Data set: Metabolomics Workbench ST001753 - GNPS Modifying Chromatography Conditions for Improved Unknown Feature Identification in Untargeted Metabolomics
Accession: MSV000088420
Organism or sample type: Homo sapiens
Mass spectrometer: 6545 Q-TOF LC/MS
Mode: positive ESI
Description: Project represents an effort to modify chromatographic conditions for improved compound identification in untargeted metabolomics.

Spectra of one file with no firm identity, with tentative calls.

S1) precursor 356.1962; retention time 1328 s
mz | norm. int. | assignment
69.0691 | 2 | 
70.0653 | 55 | C4H8N+
72.0809 | 4 | C4H10N+
84.0811 | 15 | C5H10N+
93.0458 | 3 | 
110.0717 | 32 | C5H8N3+
111.0740 | 5 | 
112.0868 | 4 | C5H10N3+
115.0863 | 3 | 
116.0704 | 5 | C5H10NO2+
120.0805 | 100 | C8H10N+
121.0841 | 11 | 
129.1027 | 16 | C6H13N2O+
130.0636 | 2 | 
130.1062 | 2 | 
138.0682 | 3 | 
145.0854 | 2 | 
158.0906 | 4 | 
175.1191 | 8 | 
176.1240 | 3 | 
195.0852 | 2 | 
212.1176 | 7 | C13H14N3+
226.1550 | 5 | C11H20N3O2+
245.1438 | 2 | 
257.1391 | 16 | 
258.1420 | 2 | 
262.1498 | 14 | 
267.1477 | 5 | C17H19N2O+ (loss of C3H7NO2)
285.1308 | 19 | 
286.1357 | 12 | 
295.1463 | 2 | 
309.7957 | 2 | 
311.2895 | 4 | 
318.1823 | 3 | 
338.0345 | 3 | 
356.1954 | 3 | C20H26N3O3+ precursor
ID: Ion formula probably C20H26N3O3+.

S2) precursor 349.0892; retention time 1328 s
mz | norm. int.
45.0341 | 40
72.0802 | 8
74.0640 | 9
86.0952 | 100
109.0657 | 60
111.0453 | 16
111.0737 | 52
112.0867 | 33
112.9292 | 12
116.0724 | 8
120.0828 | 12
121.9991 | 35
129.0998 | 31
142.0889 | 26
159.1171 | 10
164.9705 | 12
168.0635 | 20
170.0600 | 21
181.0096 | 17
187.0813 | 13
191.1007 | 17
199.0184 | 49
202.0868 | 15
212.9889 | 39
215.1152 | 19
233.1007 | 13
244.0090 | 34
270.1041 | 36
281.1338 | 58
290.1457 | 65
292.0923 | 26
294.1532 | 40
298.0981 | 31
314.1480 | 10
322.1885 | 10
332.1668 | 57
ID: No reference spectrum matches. No formula scored well. Small ions: 112.0867 C5H10N3+, 72.0802 C4H10N+, 45.0341 C2H5O+.

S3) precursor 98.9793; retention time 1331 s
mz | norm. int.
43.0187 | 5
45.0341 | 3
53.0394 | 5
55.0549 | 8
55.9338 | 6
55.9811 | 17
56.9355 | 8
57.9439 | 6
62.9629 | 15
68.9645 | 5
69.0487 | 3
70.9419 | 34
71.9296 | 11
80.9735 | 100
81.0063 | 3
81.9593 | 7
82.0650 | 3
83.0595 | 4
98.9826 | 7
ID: Reads as inorganic or metal-containing ion.

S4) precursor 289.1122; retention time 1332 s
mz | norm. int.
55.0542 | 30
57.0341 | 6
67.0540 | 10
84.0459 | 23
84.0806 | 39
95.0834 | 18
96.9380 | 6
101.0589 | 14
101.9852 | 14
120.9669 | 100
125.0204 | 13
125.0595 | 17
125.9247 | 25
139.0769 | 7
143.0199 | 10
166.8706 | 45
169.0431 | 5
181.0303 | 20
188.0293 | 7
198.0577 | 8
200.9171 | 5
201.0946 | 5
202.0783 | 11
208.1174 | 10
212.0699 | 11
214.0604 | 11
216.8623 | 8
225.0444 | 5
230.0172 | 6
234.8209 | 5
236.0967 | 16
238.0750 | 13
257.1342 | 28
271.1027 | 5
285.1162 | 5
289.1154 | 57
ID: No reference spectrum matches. No formula scored well. Small ions: 125.0595 C7H9O2+, 84.0806 C5H10N+, 67.0540 C5H7+, 57.0341 C3H5O+, 55.0542 C4H7+.

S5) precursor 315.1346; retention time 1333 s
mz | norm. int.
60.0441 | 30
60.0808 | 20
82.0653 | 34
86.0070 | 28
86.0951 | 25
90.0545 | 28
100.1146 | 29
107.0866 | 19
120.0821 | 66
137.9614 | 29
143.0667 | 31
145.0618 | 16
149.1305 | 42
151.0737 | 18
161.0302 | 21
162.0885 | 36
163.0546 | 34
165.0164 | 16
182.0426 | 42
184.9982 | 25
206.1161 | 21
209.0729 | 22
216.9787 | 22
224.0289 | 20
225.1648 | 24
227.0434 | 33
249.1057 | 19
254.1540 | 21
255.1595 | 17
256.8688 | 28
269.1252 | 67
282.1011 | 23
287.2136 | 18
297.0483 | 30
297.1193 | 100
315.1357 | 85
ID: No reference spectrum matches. No formula scored well. Small ions: 90.0545 C3H8NO2+, 82.0653 C5H8N+, 60.0808 C3H10N+, 60.0441 C2H6NO+.

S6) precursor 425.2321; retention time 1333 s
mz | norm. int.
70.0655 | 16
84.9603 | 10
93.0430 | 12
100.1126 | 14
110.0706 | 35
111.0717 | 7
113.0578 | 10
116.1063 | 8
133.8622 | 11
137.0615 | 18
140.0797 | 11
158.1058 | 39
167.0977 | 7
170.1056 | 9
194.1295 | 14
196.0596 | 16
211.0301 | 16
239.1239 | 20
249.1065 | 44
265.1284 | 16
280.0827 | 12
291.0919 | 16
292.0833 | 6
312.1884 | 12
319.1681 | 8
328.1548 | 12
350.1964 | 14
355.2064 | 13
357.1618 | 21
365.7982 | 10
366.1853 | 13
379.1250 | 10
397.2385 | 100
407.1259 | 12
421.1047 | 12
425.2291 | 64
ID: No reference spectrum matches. No formula scored well. Losses from the precursor: CO to 397.2385. Small ions: 110.0706 C5H8N3+, 100.1126 C6H14N+, 70.0655 C4H8N+.

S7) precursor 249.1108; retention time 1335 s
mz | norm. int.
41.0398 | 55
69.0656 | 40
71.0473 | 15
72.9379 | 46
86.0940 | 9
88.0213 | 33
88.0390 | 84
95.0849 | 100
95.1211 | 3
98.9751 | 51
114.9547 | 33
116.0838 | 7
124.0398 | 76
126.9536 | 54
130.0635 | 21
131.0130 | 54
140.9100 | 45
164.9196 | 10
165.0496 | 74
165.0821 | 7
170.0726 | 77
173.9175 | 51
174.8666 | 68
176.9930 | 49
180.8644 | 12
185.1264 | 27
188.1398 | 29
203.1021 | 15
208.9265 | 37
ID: Ion formula probably C14H17O4+. Much of the strong signal is not assigned to this ion.

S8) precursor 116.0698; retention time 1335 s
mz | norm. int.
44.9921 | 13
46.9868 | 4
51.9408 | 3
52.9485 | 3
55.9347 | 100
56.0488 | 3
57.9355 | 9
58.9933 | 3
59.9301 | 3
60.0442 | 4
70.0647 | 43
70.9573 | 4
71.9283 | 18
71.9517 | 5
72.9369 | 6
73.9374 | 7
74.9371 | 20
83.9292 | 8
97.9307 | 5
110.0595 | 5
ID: Composition C5H10NO2+; not identified further. Much of the strong signal is not assigned to this ion.
